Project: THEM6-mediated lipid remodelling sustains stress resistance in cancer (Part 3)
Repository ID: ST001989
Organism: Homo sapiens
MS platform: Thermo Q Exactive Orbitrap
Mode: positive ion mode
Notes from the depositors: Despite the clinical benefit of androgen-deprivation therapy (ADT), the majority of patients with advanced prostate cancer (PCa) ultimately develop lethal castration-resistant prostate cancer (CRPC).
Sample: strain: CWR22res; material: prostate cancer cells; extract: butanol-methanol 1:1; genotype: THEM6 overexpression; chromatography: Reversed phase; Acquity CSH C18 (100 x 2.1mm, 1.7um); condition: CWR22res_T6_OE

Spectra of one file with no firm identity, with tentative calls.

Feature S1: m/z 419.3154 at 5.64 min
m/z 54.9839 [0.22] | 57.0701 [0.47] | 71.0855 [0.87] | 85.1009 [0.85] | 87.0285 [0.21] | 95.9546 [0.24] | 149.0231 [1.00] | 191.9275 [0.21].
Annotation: Formula candidates: C26H43O4+ (66% of fragment height). Top candidate: [M+H]+ of C26H42O4. Under C26H43O4+: fragments: 149.0231 C8H5O3+, 85.1009 C6H13+, 71.0855 C5H11+, 57.0701 C4H9+. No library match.

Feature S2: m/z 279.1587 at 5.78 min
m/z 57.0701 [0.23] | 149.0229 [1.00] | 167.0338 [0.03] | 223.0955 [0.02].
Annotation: [M+H]+ of C16H22O4; a weak lead is Dibutyl phthalate, CCCCOC(=O)c1ccccc1C(=O)OCCCC or something close to it. Class: Benzene and substituted derivatives.
Annotated peaks: 149.0229 C8H5O3+; 57.0701 C4H9+
Structure candidates for C16H22O4 [M+H]+, most likely first: 0.55 Dibutyl phthalate, CCCCOC(=O)c1ccccc1C(=O)OCCCC; 0.11 Diisobutyl phthalate, CC(C)COC(=O)c1ccccc1C(=O)OCC(C)C; 0.34 not listed

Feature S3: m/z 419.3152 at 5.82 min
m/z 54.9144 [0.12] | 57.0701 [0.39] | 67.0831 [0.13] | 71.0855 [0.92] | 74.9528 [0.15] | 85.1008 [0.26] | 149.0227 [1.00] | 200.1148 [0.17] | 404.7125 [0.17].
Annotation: Formula candidates: C26H43O4+ (62% of fragment height). Top candidate: [M+H]+ of C26H42O4. Under C26H43O4+: main product ions: 149.0227 C8H5O3+, 85.1008 C6H13+, 71.0855 C5H11+, 57.0701 C4H9+. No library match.

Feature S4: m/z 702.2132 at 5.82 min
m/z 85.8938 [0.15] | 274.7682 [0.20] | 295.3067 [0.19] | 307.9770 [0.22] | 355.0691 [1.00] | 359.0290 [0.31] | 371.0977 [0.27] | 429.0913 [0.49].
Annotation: Reads as siloxane background ion.

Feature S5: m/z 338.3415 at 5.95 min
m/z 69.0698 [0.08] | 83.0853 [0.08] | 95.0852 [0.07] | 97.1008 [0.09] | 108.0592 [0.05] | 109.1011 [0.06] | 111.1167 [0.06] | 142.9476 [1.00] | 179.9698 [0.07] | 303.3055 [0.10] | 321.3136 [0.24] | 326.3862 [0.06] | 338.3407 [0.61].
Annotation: Tentative composition C22H44NO+. Much of the strong signal is not assigned to this ion.

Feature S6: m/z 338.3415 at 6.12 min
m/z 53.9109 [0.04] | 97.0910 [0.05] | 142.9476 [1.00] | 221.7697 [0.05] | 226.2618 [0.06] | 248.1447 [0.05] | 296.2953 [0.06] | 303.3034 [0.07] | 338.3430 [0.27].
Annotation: Tentative composition C22H44NO+. Much of the strong signal is not assigned to this ion.

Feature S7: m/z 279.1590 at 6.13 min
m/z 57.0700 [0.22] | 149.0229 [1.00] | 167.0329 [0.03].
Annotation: [M+H]+ of C16H22O4; a weak lead is Dibutyl phthalate, CCCCOC(=O)c1ccccc1C(=O)OCCCC or something close to it. Class: Benzene and substituted derivatives.
Annotated peaks: 149.0229 C8H5O3+; 57.0700 C4H9+
Structure candidates for C16H22O4 [M+H]+, most likely first: 0.55 Dibutyl phthalate, CCCCOC(=O)c1ccccc1C(=O)OCCCC; 0.11 Diisobutyl phthalate, CC(C)COC(=O)c1ccccc1C(=O)OCC(C)C; 0.34 not listed

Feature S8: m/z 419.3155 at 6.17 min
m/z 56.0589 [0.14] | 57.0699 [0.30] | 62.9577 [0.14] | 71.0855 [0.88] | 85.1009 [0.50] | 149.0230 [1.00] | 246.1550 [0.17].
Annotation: Formula candidates: C26H43O4+ (73% of fragment height). Top candidate: [M+H]+ of C26H42O4. Under C26H43O4+: assigned ions: 149.0230 C8H5O3+, 85.1009 C6H13+, 71.0855 C5H11+, 57.0699 C4H9+. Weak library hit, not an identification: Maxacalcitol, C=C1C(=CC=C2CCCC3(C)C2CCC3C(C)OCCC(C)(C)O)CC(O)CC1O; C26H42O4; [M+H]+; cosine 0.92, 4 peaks.

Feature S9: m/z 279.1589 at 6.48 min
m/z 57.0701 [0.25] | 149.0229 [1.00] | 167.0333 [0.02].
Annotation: [M+H]+ of C16H22O4; a weak lead is Dibutyl phthalate, CCCCOC(=O)c1ccccc1C(=O)OCCCC or something close to it.
Annotated peaks: 149.0229 C8H5O3+; 57.0701 C4H9+
Structure candidates for C16H22O4 [M+H]+, most likely first: 0.55 Dibutyl phthalate, CCCCOC(=O)c1ccccc1C(=O)OCCCC; 0.11 Diisobutyl phthalate, CC(C)COC(=O)c1ccccc1C(=O)OCC(C)C; 0.34 not listed

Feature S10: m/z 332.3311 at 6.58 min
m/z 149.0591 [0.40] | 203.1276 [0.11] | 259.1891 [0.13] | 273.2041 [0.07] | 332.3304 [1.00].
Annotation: Tentative composition C23H42N+.

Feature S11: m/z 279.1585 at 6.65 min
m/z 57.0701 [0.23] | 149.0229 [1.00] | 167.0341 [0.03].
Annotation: [M+H]+ of C16H22O4; a weak lead is Dibutyl phthalate, CCCCOC(=O)c1ccccc1C(=O)OCCCC or something close to it.
Annotated peaks: 149.0229 C8H5O3+; 57.0701 C4H9+
Structure candidates for C16H22O4 [M+H]+, most likely first: 0.55 Dibutyl phthalate, CCCCOC(=O)c1ccccc1C(=O)OCCCC; 0.11 Diisobutyl phthalate, CC(C)COC(=O)c1ccccc1C(=O)OCC(C)C; 0.34 not listed

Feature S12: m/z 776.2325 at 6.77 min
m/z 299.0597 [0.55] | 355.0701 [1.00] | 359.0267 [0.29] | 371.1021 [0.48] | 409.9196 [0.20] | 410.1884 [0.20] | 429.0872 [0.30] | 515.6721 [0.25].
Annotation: Reads as siloxane background ion.

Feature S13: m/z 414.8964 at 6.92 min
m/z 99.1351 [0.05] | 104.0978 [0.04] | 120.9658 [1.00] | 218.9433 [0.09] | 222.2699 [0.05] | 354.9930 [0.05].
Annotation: Reads as inorganic or metal-containing ion.

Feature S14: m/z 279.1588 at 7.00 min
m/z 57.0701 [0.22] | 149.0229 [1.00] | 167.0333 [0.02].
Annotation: [M+H]+ of C16H22O4; a weak lead is Dibutyl phthalate, CCCCOC(=O)c1ccccc1C(=O)OCCCC or something close to it. Class: Benzene and substituted derivatives.
Annotated peaks: 149.0229 C8H5O3+; 57.0701 C4H9+
Structure candidates for C16H22O4 [M+H]+, most likely first: 0.55 Dibutyl phthalate, CCCCOC(=O)c1ccccc1C(=O)OCCCC; 0.11 Diisobutyl phthalate, CC(C)COC(=O)c1ccccc1C(=O)OCC(C)C; 0.34 not listed

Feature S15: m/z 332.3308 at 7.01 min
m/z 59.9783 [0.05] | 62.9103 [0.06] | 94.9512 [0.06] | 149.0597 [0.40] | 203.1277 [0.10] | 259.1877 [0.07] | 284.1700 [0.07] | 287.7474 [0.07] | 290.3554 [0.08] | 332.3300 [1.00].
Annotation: Tentative composition C23H42N+. This scan alone may not settle the call.

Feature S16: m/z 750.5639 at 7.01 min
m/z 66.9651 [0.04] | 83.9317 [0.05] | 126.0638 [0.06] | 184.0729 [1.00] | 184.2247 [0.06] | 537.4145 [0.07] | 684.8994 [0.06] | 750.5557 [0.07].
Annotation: Tentative composition C40H81NO9P+. Class: Glycerophospholipids.
Annotated peaks: 750.5557 precursor; 184.0729 C5H15NO4P+
Structure candidates for C40H81NO9P [M]+, most likely first: 0.16 CCCCCCCCCCCCCCCC(=O)OC(C(=O)CCCCCCCCCCCCCCC)C(COP(=O)(O)OCC[N+](C)(C)C)OO; 0.84 not listed

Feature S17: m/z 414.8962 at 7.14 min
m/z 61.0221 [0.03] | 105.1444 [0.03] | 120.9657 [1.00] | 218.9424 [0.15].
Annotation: Reads as inorganic or metal-containing ion.

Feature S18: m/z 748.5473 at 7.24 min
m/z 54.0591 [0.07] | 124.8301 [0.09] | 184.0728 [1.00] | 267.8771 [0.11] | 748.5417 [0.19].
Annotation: Probably PS O-34:1, C40H78NO9P, as [M+H]+.
Annotated peaks: 748.5417 precursor; 184.0728 C5H15NO4P+

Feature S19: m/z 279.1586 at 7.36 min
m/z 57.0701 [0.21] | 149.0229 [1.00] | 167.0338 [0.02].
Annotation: [M+H]+ of C16H22O4; a weak lead is Dibutyl phthalate, CCCCOC(=O)c1ccccc1C(=O)OCCCC or something close to it. Class: Benzene and substituted derivatives.
Annotated peaks: 149.0229 C8H5O3+; 57.0701 C4H9+
Structure candidates for C16H22O4 [M+H]+, most likely first: 0.52 Dibutyl phthalate, CCCCOC(=O)c1ccccc1C(=O)OCCCC; 0.15 Diisobutyl phthalate, CC(C)COC(=O)c1ccccc1C(=O)OCC(C)C; 0.33 not listed

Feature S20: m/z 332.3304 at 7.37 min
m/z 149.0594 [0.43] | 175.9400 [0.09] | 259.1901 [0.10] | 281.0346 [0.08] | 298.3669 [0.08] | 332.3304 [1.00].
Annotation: Tentative composition C23H42N+.

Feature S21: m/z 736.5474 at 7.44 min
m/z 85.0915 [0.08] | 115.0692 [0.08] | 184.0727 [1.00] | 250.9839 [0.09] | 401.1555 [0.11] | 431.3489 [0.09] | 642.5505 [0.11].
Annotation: Likely formula C39H78NO9P ([M+H]+, ion C39H79NO9P+).
Annotated peaks: 184.0727 C5H15NO4P+

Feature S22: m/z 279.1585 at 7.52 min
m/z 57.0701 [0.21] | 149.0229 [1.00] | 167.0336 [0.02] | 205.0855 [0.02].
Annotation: [M+H]+ of C16H22O4; a weak lead is Dibutyl phthalate, CCCCOC(=O)c1ccccc1C(=O)OCCCC or something close to it. Class: Benzene and substituted derivatives.
Annotated peaks: 149.0229 C8H5O3+; 57.0701 C4H9+
Structure candidates for C16H22O4 [M+H]+, most likely first: 0.55 Dibutyl phthalate, CCCCOC(=O)c1ccccc1C(=O)OCCCC; 0.11 Diisobutyl phthalate, CC(C)COC(=O)c1ccccc1C(=O)OCC(C)C; 0.34 not listed

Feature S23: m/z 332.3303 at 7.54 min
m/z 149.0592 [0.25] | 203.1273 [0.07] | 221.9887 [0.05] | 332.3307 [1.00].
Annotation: Tentative composition C23H42N+.

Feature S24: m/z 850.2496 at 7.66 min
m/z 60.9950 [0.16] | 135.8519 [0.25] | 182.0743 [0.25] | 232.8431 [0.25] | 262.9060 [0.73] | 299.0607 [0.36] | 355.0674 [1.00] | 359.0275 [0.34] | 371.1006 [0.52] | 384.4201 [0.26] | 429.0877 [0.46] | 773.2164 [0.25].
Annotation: Reads as siloxane background ion. This scan alone may not settle the call.

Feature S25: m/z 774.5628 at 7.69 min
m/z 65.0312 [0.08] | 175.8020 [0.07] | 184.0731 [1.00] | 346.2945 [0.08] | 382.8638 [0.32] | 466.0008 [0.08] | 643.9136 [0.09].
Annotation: Probably PC 34:2;O, C42H80NO9P, as [M+H]+.
Annotated peaks: 346.2945 C19H40NO4+; 184.0731 C5H15NO4P+

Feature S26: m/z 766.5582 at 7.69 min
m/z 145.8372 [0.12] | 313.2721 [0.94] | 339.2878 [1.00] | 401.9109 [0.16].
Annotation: Likely formula C40H77O10P ([M+NH4]+, ion C40H81NO10P+). Class: Glycerophospholipids.
Annotated peaks: 339.2878 C21H39O3+; 313.2721 C19H37O3+

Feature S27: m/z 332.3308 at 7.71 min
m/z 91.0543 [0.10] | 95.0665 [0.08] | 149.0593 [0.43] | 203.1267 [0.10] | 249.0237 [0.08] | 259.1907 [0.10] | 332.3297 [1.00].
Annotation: Tentative composition C23H42N+.

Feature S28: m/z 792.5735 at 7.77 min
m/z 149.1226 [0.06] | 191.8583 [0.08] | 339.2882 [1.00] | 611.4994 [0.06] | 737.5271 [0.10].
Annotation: Likely formula C42H79O10P ([M+NH4]+, ion C42H83NO10P+).
Annotated peaks: 737.5271 C39H78O10P+ (loss of C3H5N); 339.2882 C21H39O3+

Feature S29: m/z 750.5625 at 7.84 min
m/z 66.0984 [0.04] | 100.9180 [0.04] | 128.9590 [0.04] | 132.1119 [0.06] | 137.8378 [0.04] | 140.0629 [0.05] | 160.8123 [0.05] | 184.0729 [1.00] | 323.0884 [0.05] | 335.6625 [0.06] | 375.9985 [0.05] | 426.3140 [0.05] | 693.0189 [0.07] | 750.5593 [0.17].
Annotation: Tentative composition C40H81NO9P+.
Annotated peaks: 750.5593 precursor; 323.0884 C12H20O8P+; 184.0729 C5H15NO4P+
